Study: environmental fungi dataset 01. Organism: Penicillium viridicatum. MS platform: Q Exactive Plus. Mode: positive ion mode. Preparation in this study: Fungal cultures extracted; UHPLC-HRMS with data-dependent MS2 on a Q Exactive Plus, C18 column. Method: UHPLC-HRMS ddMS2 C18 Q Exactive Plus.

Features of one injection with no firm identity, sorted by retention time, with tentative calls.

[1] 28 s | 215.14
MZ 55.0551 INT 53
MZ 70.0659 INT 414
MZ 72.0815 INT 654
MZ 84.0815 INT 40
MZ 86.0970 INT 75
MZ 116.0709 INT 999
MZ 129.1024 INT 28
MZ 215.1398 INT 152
Fragments with one fitting formula: 116.0709 C5H10NO2+, 86.0970 C5H12N+. No formula scored well. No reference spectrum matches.

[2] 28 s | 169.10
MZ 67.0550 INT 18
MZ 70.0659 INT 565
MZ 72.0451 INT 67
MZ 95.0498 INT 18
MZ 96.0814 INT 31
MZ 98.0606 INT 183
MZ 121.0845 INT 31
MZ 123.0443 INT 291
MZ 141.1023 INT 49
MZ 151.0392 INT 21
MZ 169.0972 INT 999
No formula scored well. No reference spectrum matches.

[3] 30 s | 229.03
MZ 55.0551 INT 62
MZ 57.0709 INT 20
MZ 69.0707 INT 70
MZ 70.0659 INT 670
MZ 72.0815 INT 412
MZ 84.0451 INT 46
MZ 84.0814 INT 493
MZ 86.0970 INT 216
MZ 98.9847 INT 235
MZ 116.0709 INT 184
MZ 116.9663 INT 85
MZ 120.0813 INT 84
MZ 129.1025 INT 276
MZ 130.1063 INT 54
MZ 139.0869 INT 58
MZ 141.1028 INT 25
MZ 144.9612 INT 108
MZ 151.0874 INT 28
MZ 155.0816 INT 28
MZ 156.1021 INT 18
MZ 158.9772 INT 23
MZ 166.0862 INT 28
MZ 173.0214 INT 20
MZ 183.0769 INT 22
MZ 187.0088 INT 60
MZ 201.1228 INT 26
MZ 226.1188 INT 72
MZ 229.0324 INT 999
No formula scored well. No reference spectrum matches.

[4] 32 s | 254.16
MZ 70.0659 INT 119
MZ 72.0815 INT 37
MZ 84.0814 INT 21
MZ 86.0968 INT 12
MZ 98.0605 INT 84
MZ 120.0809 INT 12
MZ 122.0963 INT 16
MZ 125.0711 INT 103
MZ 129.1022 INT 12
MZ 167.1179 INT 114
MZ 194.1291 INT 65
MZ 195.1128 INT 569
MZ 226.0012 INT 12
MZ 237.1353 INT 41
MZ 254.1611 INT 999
Fragments with one fitting formula: 167.1179 C9H15N2O+, 125.0711 C6H9N2O+. No formula scored well. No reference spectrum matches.

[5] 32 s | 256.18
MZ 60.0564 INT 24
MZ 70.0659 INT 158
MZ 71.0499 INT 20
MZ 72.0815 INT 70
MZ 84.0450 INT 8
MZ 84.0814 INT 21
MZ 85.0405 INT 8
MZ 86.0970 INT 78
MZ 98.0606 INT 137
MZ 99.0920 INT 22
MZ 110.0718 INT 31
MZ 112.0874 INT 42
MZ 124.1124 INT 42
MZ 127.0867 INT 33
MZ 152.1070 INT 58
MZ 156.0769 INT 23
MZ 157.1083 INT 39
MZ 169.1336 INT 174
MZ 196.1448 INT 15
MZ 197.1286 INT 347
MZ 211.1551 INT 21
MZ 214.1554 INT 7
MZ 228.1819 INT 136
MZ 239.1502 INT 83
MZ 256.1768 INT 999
Fragments with one fitting formula: 124.1124 C8H14N+, 112.0874 C5H10N3+, 110.0718 C5H8N3+, 99.0920 C5H11N2+, 86.0970 C5H12N+, 84.0814 C5H10N+. Possible markers: 86.0970 (leucine or isoleucine immonium). No formula scored well. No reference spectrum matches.

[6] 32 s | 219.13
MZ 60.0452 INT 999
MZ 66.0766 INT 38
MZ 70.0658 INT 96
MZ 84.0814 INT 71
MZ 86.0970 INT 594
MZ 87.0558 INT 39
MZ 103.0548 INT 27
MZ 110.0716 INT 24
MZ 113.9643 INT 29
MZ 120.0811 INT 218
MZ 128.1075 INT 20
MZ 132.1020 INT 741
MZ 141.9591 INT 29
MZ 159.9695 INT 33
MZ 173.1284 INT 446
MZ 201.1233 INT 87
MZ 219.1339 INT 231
Fragments with one fitting formula: 86.0970 C5H12N+, 84.0814 C5H10N+. Possible markers: 86.0970 (leucine or isoleucine immonium). No formula scored well. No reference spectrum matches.

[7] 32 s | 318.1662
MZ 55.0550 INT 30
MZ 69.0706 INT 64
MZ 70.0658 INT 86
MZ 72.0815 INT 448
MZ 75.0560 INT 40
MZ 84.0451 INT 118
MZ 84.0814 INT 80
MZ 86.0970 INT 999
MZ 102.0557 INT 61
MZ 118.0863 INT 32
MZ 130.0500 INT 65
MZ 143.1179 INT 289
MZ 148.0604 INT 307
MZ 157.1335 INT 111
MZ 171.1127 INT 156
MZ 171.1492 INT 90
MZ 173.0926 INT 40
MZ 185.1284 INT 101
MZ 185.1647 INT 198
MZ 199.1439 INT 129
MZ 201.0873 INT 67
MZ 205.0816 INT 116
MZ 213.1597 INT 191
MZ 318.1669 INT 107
Fragments with one fitting formula: 171.1492 C9H19N2O+, 171.1127 C8H15N2O2+, 157.1335 C8H17N2O+, 148.0604 C5H10NO4+, 143.1179 C7H15N2O+, 130.0500 C5H8NO3+, 86.0970 C5H12N+, 84.0814 C5H10N+. Possible markers: 86.0970 (leucine or isoleucine immonium). No formula scored well. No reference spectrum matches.

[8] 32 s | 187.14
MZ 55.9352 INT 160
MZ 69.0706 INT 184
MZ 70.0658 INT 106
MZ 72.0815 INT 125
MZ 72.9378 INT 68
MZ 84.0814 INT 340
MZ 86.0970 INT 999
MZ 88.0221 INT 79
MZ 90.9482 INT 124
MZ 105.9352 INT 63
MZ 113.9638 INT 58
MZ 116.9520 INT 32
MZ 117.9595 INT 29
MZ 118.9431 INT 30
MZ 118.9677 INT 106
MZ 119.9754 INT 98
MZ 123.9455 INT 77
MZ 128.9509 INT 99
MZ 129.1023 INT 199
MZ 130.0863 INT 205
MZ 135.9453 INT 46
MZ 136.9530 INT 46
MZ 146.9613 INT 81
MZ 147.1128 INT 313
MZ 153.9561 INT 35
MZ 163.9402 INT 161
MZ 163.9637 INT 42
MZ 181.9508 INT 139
No formula scored well. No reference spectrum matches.
